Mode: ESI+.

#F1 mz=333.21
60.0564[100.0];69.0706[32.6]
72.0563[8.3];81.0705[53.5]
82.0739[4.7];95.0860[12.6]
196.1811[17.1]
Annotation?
By mass alone: 95.0860 C7H11+, 81.0705 C6H9+. Observed at 5.4 min.

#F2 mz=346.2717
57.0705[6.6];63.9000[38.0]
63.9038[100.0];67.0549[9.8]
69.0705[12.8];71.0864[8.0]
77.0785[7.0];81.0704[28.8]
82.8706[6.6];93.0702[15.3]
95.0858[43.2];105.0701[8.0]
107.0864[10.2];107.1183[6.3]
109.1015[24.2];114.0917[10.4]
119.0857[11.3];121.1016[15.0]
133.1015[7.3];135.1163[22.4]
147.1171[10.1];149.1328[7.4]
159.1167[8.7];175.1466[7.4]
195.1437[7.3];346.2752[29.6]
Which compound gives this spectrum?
By mass alone: 109.1015 C8H13+, 95.0858 C7H11+, 81.0704 C6H9+. Observed at 6.5 min.

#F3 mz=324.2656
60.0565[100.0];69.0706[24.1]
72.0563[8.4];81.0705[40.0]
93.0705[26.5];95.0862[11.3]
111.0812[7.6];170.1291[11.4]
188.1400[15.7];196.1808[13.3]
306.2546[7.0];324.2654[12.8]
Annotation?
By mass alone: 170.1291 C8H16N3O+, 93.0705 C7H9+, 81.0705 C6H9+. Observed at 5.4 min.

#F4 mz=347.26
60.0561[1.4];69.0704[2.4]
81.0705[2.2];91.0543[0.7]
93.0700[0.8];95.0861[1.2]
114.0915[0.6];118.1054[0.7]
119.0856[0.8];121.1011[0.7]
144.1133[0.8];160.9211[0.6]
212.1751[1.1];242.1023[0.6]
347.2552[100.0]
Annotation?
By mass alone: 95.0861 C7H11+, 81.0705 C6H9+, 69.0704 C5H9+. Observed at 4.8 min.

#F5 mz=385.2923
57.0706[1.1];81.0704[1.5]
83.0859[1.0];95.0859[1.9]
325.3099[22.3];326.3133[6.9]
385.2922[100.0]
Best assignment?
By mass alone: 95.0859 C7H11+, 81.0704 C6H9+. Observed at 6.8 min.

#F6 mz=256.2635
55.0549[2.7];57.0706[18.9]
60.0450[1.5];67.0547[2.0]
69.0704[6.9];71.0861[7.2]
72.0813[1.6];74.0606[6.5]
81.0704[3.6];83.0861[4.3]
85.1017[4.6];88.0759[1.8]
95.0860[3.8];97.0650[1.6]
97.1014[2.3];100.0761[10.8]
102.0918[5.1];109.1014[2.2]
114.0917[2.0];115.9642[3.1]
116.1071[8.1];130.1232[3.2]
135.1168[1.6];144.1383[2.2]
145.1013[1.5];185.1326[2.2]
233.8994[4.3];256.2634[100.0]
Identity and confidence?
By mass alone: 116.1071 C6H14NO+, 100.0761 C5H10NO+, 71.0861 C5H11+. Observed at 6.7 min.

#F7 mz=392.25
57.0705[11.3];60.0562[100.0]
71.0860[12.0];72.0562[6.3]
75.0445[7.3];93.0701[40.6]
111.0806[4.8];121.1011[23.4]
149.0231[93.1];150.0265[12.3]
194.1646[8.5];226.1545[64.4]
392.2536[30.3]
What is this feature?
By mass alone: 93.0701 C7H9+, 71.0860 C5H11+, 57.0705 C4H9+. Observed at 3.1 min.

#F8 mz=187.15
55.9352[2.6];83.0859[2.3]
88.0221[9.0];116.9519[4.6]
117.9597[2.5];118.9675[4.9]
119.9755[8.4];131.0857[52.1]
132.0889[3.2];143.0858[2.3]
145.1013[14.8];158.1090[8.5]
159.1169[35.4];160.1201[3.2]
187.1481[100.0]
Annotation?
By mass alone: 159.1169 C12H15+, 145.1013 C11H13+, 131.0857 C10H11+. Observed at 6.3 min.

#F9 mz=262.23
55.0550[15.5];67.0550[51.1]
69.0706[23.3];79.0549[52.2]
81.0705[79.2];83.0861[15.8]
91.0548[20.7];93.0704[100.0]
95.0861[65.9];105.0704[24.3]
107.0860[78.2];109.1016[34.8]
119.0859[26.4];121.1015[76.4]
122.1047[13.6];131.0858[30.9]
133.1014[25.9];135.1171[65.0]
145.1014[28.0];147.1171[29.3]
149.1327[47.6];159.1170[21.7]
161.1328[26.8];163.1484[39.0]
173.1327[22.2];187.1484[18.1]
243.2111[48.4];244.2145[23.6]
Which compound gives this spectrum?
By mass alone: 107.0860 C8H11+, 93.0704 C7H9+, 81.0705 C6H9+. Observed at 5.7 min.

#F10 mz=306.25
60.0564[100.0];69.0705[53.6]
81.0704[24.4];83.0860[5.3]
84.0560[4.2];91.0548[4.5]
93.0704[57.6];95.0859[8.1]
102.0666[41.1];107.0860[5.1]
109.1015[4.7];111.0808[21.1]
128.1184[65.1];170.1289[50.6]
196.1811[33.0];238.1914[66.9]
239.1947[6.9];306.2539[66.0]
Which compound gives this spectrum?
By mass alone: 128.1184 C6H14N3+, 93.0704 C7H9+, 69.0705 C5H9+. Observed at 5.2 min.

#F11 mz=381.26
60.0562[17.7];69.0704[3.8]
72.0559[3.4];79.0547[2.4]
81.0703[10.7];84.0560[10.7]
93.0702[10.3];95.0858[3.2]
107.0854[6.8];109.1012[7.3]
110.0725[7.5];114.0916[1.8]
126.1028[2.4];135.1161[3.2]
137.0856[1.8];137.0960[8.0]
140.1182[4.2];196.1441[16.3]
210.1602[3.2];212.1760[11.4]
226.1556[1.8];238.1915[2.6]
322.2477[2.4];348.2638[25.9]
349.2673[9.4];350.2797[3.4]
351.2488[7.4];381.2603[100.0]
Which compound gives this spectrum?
By mass alone: 93.0702 C7H9+, 84.0560 C3H6N3+, 81.0703 C6H9+. Observed at 3.3 min.

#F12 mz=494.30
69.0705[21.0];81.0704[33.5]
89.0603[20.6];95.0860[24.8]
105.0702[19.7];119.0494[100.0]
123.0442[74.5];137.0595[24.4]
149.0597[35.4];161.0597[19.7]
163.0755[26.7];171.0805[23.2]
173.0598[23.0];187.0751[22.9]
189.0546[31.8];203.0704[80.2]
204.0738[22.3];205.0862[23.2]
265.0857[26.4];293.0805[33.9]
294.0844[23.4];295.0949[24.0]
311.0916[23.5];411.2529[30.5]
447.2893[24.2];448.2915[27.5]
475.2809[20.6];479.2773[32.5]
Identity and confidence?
Tentative composition C31H41O5+. What was isolated is the M+1 isotope of that ion. Observed at 6.8 min.

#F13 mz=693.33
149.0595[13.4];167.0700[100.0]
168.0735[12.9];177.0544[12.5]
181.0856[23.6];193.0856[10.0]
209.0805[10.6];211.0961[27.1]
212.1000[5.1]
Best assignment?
C35H50NO13+; most likely C35H46O13 as [M+NH4]+. No structure assigned. What was isolated is the M+1 isotope of that ion. Observed at 2.5 min.

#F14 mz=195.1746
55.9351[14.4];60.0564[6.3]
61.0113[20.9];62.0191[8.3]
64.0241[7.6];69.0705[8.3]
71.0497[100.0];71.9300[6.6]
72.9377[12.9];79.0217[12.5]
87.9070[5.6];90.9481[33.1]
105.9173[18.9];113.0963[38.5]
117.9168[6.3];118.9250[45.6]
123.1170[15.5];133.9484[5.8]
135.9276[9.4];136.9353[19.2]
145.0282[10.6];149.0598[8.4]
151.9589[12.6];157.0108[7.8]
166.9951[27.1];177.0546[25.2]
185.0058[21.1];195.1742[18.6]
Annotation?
By mass alone: 123.1170 C9H15+, 113.0963 C7H13O+, 71.0497 C4H7O+. Observed at 2.7 min.

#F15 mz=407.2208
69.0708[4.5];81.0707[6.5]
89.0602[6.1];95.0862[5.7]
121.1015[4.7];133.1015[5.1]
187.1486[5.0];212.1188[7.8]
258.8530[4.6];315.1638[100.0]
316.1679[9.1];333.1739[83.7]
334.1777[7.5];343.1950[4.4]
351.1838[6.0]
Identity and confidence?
By mass alone: 133.1015 C10H13+, 95.0862 C7H11+, 89.0602 C4H9O2+. Observed at 5.0 min.

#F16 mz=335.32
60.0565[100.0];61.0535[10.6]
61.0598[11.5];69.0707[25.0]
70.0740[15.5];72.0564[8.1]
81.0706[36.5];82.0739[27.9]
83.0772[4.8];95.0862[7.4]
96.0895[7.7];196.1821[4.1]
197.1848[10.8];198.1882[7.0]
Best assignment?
By mass alone: 95.0862 C7H11+, 81.0706 C6H9+. Observed at 5.4 min.

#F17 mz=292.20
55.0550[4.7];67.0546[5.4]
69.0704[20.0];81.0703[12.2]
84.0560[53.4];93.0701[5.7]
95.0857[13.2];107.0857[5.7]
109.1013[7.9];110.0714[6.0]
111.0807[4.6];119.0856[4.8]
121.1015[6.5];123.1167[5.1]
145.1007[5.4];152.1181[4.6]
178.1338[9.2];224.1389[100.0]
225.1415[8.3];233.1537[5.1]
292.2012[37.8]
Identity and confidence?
By mass alone: 95.0857 C7H11+, 84.0560 C3H6N3+, 69.0704 C5H9+. Observed at 2.8 min.

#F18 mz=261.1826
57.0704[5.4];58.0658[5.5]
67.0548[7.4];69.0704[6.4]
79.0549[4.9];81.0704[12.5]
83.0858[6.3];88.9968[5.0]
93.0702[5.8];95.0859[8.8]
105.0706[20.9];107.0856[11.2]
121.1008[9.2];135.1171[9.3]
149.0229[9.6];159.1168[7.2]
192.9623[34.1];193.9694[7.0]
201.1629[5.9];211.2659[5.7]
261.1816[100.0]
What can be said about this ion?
By mass alone: 135.1171 C10H15+, 107.0856 C8H11+, 81.0704 C6H9+. Observed at 4.7 min.

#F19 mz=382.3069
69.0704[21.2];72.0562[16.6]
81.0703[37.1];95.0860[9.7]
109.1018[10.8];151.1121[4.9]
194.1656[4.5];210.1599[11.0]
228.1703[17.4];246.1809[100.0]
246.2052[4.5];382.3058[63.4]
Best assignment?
By mass alone: 81.0703 C6H9+, 72.0562 C2H6N3+, 69.0704 C5H9+. Observed at 4.1 min.

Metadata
Organism: Euphorbiaceae
Acquired on: Q-Exactive Plus
Study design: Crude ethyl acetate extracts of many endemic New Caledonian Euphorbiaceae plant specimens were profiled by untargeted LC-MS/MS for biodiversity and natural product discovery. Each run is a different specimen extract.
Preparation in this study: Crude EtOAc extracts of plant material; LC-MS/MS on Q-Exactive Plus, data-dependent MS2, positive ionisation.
Setting: New Caledonia
Material: plant crude extract
Method: Q-Exactive Plus, ddMS2, positive mode
Extract: ethyl acetate
Dataset: New Caledonian Euphorbiaceae part2
